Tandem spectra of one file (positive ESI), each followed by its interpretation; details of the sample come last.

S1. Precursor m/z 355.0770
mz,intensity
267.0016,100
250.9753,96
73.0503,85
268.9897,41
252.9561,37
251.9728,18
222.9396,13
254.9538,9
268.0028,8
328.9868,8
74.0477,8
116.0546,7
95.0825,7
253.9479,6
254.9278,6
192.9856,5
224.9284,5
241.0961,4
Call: Likely inorganic or metal-containing ion. (p = 0.80). Elutes at 13.0 min.

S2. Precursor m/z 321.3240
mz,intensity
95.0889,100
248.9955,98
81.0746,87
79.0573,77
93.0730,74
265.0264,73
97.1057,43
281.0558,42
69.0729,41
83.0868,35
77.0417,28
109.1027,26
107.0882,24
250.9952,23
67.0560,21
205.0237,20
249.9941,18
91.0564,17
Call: By mass alone: 109.1027 C8H13+, 83.0868 C6H11+. Elutes at 13.0 min.

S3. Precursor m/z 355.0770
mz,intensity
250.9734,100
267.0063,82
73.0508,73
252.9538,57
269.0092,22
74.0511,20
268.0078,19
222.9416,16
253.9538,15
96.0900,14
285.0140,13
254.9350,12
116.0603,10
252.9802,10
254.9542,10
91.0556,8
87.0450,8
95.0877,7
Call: Likely inorganic or metal-containing ion. (p = 0.80). Elutes at 13.0 min.

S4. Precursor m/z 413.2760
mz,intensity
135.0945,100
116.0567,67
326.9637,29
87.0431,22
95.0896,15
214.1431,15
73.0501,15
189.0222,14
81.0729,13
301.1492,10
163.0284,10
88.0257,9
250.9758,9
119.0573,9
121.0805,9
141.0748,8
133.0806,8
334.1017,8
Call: Unassigned. Elutes at 12.9 min.

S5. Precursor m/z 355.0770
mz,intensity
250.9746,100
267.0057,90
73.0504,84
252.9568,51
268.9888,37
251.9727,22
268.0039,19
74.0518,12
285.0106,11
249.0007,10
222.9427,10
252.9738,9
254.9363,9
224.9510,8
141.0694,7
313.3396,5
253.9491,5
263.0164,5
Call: Likely inorganic or metal-containing ion. (p = 0.80). Elutes at 13.1 min.

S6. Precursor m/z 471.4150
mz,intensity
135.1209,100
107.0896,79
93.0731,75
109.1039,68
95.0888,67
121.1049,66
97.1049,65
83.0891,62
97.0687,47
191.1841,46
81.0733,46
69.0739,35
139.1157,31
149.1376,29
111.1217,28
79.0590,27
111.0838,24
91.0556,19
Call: By mass alone: 91.0556 C7H7+. Commonly read as 91.0556 (benzyl or tropylium), though other structures fit. Elutes at 12.5 min.

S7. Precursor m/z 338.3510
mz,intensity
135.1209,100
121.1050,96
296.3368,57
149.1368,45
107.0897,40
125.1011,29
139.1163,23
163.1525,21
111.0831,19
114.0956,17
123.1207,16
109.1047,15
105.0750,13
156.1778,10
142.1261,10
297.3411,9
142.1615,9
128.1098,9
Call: No annotation. Elutes at 13.0 min.

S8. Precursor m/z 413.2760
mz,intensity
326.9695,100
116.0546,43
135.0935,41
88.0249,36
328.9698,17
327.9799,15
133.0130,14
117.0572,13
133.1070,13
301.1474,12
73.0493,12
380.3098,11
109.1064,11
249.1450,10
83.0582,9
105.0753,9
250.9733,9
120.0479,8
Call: Unassigned. Elutes at 13.0 min.

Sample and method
Organism: Burkholderia glumae
Mass spectrometer: Xevo G2 Q-Tof
Preparation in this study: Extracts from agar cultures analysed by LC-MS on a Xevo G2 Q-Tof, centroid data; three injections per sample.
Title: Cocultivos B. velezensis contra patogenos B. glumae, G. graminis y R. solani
Tags: coculture
